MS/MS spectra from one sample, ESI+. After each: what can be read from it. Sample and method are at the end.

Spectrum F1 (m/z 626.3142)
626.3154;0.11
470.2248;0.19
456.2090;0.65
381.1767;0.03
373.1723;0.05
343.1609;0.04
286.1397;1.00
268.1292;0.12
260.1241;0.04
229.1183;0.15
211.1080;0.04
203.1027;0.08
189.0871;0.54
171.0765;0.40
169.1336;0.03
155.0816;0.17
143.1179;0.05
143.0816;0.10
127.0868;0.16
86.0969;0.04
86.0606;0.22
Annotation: Ion C27H44N7O10+, likely [M+H]+ of C27H43N7O10; structure open. tR 1.3 min.
Peaks: 86.0606 C4H8NO+ | 127.0868 C6H11N2O+ | 143.0816 C6H11N2O2+ | 143.1179 C7H15N2O+ | 155.0816 C7H11N2O2+ | 171.0765 C7H11N2O3+ | 189.0871 C7H13N2O4+ | 203.1027 C8H15N2O4+ | 211.1080 C10H15N2O3+ | 229.1183 C10H17N2O4+ | 260.1241 C10H18N3O5+ | 268.1292 C12H18N3O4+ | 286.1397 C12H20N3O5+ | 373.1723 C15H25N4O7+ | 456.2090 C19H30N5O8+ | 470.2248 C20H32N5O8+ | 626.3154 C27H44N7O10+ precursor

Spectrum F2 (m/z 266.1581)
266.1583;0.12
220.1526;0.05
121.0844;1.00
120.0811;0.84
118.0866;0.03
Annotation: Tentative composition C14H21N2O3+. What was isolated is the M+1 isotope of that ion. tR 1.3 min.

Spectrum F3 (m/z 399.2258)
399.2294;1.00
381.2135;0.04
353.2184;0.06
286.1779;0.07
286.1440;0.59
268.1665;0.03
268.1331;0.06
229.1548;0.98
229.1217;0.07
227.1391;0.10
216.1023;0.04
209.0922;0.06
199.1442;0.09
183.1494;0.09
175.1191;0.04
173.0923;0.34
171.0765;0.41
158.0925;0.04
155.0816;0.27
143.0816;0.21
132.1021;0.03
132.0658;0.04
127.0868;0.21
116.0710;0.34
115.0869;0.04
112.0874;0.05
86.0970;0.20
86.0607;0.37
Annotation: By mass alone: 173.0923 C7H13N2O3+, 171.0765 C7H11N2O3+, 155.0816 C7H11N2O2+, 143.0816 C6H11N2O2+, 127.0868 C6H11N2O+, 116.0710 C5H10NO2+, 86.0970 C5H12N+, 86.0607 C4H8NO+. Often a marker: 86.0970 (leucine or isoleucine immonium); isomers are possible. Candidate ion formulas, none certain: C21H32N2NaO4+ (score 0.10, explains 86%). tR 1.4 min.

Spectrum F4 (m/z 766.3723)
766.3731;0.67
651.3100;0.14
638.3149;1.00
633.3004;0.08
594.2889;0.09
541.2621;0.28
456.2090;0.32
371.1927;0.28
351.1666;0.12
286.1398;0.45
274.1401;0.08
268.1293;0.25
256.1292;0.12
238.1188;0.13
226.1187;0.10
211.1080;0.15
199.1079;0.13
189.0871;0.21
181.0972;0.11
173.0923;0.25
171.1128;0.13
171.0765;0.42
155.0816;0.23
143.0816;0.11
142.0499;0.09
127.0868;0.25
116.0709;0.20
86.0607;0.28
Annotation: Tentative composition C33H52N9O12+. tR 1.4 min.
Peaks: 86.0607 C4H8NO+ | 116.0709 C5H10NO2+ | 127.0868 C6H11N2O+ | 142.0499 C6H8NO3+ | 143.0816 C6H11N2O2+ | 155.0816 C7H11N2O2+ | 171.0765 C7H11N2O3+ | 171.1128 C8H15N2O2+ | 173.0923 C7H13N2O3+ | 181.0972 C9H13N2O2+ | 189.0871 C7H13N2O4+ | 199.1079 C9H15N2O3+ | 211.1080 C10H15N2O3+ | 226.1187 C10H16N3O3+ | 238.1188 C11H16N3O3+ | 256.1292 C11H18N3O4+ | 268.1293 C12H18N3O4+ | 274.1401 C11H20N3O5+ | 286.1398 C12H20N3O5+ | 541.2621 C23H37N6O9+ | 594.2889 C26H40N7O9+ | 633.3004 C28H41N8O9+ | 638.3149 C28H44N7O10+ | 651.3100 C28H43N8O10+ | 766.3731 C33H52N9O12+ precursor

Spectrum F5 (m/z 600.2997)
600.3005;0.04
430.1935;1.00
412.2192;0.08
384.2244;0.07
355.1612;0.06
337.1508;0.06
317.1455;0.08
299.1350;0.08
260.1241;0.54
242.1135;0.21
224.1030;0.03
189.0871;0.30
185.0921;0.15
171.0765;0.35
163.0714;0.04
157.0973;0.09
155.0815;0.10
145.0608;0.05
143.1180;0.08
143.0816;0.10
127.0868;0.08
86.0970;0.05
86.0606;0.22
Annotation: Ion C25H42N7O10+, likely [M+H]+ of C25H41N7O10; structure open. tR 1.5 min.
Peaks: 86.0606 C4H8NO+ | 86.0970 C5H12N+ | 127.0868 C6H11N2O+ | 143.0816 C6H11N2O2+ | 143.1180 C7H15N2O+ | 145.0608 C5H9N2O3+ | 155.0815 C7H11N2O2+ | 157.0973 C7H13N2O2+ | 163.0714 C5H11N2O4+ | 171.0765 C7H11N2O3+ | 185.0921 C8H13N2O3+ | 189.0871 C7H13N2O4+ | 242.1135 C10H16N3O4+ | 260.1241 C10H18N3O5+ | 430.1935 C17H28N5O8+ | 600.3005 C25H42N7O10+ precursor

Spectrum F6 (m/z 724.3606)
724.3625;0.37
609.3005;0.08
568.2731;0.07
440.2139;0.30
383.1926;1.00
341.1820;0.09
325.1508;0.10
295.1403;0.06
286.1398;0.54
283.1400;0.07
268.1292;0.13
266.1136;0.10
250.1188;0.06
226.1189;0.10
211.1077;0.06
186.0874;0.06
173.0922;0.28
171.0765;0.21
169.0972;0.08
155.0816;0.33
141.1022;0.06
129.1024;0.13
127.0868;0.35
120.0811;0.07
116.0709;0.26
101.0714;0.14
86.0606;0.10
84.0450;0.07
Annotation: Tentative composition C31H50N9O11+. tR 1.5 min.
Peaks: 84.0450 C4H6NO+ | 86.0606 C4H8NO+ | 101.0714 C4H9N2O+ | 116.0709 C5H10NO2+ | 120.0811 C8H10N+ | 127.0868 C6H11N2O+ | 129.1024 C6H13N2O+ | 141.1022 C7H13N2O+ | 155.0816 C7H11N2O2+ | 169.0972 C8H13N2O2+ | 171.0765 C7H11N2O3+ | 173.0922 C7H13N2O3+ | 186.0874 C7H12N3O3+ | 211.1077 C10H15N2O3+ | 226.1189 C10H16N3O3+ | 250.1188 C12H16N3O3+ | 266.1136 C12H16N3O4+ | 268.1292 C12H18N3O4+ | 286.1398 C12H20N3O5+ | 568.2731 C24H38N7O9+ | 724.3625 C31H50N9O11+ precursor

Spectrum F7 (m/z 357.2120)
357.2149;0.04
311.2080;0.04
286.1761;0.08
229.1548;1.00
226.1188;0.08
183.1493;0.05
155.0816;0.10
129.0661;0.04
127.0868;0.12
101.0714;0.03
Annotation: [M+H]+ of C16H28N4O5; a weak lead is CCC(C)C(NC(=O)C1CCCN1C(=O)CNC(=O)C(C)N)C(=O)O or something close to it. Likely class: Polypeptides. tR 1.6 min.
Ranked candidates for C16H28N4O5 [M+H]+: CCC(C)C(NC(=O)C1CCCN1C(=O)CNC(=O)C(C)N)C(=O)O (0.34) | CC(C)CC(NC(=O)C1CCCN1C(=O)CNC(=O)C(C)N)C(=O)O (in silico) (0.04) | other (0.62)
Peaks: 127.0868 C6H11N2O+ | 129.0661 C5H9N2O2+ | 155.0816 C7H11N2O2+ | 183.1493 C10H19N2O+ | 226.1188 C10H16N3O3+ | 229.1548 C11H21N2O3+ | 286.1761 C13H24N3O4+ | 357.2149 C16H29N4O5+ precursor

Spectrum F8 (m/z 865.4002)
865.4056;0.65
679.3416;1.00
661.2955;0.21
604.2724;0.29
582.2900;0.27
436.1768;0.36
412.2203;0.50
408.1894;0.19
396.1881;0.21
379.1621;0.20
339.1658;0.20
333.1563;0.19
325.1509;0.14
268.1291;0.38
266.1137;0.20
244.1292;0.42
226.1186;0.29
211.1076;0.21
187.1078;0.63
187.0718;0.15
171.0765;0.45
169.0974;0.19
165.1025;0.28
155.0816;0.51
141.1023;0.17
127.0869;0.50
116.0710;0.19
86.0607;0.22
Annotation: By mass alone: 171.0765 C7H11N2O3+, 169.0974 C8H13N2O2+, 165.1025 C9H13N2O+, 155.0816 C7H11N2O2+, 141.1023 C7H13N2O+, 127.0869 C6H11N2O+, 116.0710 C5H10NO2+, 86.0607 C4H8NO+. tR 1.6 min.

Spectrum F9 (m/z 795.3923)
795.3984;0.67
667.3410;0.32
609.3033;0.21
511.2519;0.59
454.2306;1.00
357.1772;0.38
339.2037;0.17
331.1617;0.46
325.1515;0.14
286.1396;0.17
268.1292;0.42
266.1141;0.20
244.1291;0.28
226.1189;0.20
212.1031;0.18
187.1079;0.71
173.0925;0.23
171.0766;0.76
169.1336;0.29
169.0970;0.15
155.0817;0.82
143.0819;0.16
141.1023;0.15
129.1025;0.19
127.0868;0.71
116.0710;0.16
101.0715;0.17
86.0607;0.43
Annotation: By mass alone: 173.0925 C7H13N2O3+, 171.0766 C7H11N2O3+, 169.1336 C9H17N2O+, 155.0817 C7H11N2O2+, 143.0819 C6H11N2O2+, 141.1023 C7H13N2O+, 129.1025 C6H13N2O+, 127.0868 C6H11N2O+, 116.0710 C5H10NO2+, 101.0715 C4H9N2O+, 86.0607 C4H8NO+. tR 1.6 min.

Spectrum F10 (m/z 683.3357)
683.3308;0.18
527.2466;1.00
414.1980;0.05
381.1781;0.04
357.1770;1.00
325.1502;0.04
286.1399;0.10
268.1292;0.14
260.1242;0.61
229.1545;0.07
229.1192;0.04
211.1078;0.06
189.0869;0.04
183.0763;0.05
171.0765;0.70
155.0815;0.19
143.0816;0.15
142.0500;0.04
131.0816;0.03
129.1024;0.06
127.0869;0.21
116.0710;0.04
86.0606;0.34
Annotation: Tentative composition C29H47N8O11+. tR 1.6 min.
Peaks: 86.0606 C4H8NO+ | 127.0869 C6H11N2O+ | 129.1024 C6H13N2O+ | 142.0500 C6H8NO3+ | 143.0816 C6H11N2O2+ | 155.0815 C7H11N2O2+ | 171.0765 C7H11N2O3+ | 183.0763 C8H11N2O3+ | 189.0869 C7H13N2O4+ | 211.1078 C10H15N2O3+ | 229.1545 C11H21N2O3+ | 260.1242 C10H18N3O5+ | 268.1292 C12H18N3O4+ | 286.1399 C12H20N3O5+ | 381.1781 C17H25N4O6+ | 527.2466 C22H35N6O9+ | 683.3308 C29H47N8O11+ precursor

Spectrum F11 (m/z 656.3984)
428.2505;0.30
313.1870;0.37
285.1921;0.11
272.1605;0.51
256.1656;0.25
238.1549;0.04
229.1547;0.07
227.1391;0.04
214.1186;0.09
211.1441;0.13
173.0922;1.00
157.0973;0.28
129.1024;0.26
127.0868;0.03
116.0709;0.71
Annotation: By mass alone: 173.0922 C7H13N2O3+, 157.0973 C7H13N2O2+, 129.1024 C6H13N2O+, 116.0709 C5H10NO2+. Candidate ion formulas, none certain: C30H54N7O9+ (score 0.30, explains 100%). tR 1.6 min.

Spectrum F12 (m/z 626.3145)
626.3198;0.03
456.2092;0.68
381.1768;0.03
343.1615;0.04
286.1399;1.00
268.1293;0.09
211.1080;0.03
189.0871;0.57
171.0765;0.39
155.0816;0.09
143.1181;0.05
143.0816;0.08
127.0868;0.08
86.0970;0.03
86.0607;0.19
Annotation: Ion C27H44N7O10+, likely [M+H]+ of C27H43N7O10; structure open. tR 1.7 min.
Peaks: 86.0607 C4H8NO+ | 127.0868 C6H11N2O+ | 143.0816 C6H11N2O2+ | 143.1181 C7H15N2O+ | 155.0816 C7H11N2O2+ | 171.0765 C7H11N2O3+ | 189.0871 C7H13N2O4+ | 268.1293 C12H18N3O4+ | 286.1399 C12H20N3O5+ | 456.2092 C19H30N5O8+ | 626.3198 C27H44N7O10+ precursor

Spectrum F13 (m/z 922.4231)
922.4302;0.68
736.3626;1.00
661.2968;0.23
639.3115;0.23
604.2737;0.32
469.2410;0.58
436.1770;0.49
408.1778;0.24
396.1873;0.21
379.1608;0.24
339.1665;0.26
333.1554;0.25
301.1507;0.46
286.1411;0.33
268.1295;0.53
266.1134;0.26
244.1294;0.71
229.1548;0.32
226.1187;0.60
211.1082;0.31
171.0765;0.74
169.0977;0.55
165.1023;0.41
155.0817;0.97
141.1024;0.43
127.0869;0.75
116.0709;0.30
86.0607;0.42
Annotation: By mass alone: 171.0765 C7H11N2O3+, 169.0977 C8H13N2O2+, 165.1023 C9H13N2O+, 155.0817 C7H11N2O2+, 141.1024 C7H13N2O+, 127.0869 C6H11N2O+, 116.0709 C5H10NO2+, 86.0607 C4H8NO+. tR 1.7 min.

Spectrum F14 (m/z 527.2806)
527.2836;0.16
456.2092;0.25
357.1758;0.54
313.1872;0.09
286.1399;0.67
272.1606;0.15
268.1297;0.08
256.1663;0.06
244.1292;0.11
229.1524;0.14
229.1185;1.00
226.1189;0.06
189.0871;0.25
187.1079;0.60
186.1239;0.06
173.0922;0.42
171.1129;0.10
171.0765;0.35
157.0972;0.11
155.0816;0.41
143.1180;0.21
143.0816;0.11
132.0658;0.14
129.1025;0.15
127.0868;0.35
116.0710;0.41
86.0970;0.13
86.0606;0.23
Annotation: Tentative composition C23H39N6O8+. A better scan would help confirm this. tR 1.8 min.
Peaks: 86.0606 C4H8NO+ | 86.0970 C5H12N+ | 116.0710 C5H10NO2+ | 127.0868 C6H11N2O+ | 129.1025 C6H13N2O+ | 132.0658 C5H10NO3+ | 143.0816 C6H11N2O2+ | 143.1180 C7H15N2O+ | 155.0816 C7H11N2O2+ | 157.0972 C7H13N2O2+ | 171.0765 C7H11N2O3+ | 171.1129 C8H15N2O2+ | 173.0922 C7H13N2O3+ | 186.1239 C8H16N3O2+ | 187.1079 C8H15N2O3+ | 189.0871 C7H13N2O4+ | 226.1189 C10H16N3O3+ | 229.1185 C10H17N2O4+ | 244.1292 C10H18N3O4+ | 256.1663 C12H22N3O3+ | 268.1297 C12H18N3O4+ | 272.1606 C12H22N3O4+ | 286.1399 C12H20N3O5+ | 456.2092 C19H30N5O8+ | 527.2836 C23H39N6O8+ precursor

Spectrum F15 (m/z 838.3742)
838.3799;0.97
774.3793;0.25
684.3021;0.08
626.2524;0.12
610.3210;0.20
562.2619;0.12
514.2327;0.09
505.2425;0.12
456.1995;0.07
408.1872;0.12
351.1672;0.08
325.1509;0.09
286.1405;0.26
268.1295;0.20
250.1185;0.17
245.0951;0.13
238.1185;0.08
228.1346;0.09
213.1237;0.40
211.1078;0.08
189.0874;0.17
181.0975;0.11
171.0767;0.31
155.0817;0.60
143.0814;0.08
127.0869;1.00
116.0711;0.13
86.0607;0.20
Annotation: By mass alone: 171.0767 C7H11N2O3+, 155.0817 C7H11N2O2+, 143.0814 C6H11N2O2+, 127.0869 C6H11N2O+, 116.0711 C5H10NO2+, 86.0607 C4H8NO+. tR 1.8 min.

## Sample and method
Source: Alteromonas
Instrument: Q Exactive
Genotype: wild type
Extract: PPL SPE, not acidified
Medium: iron-free medium
Project: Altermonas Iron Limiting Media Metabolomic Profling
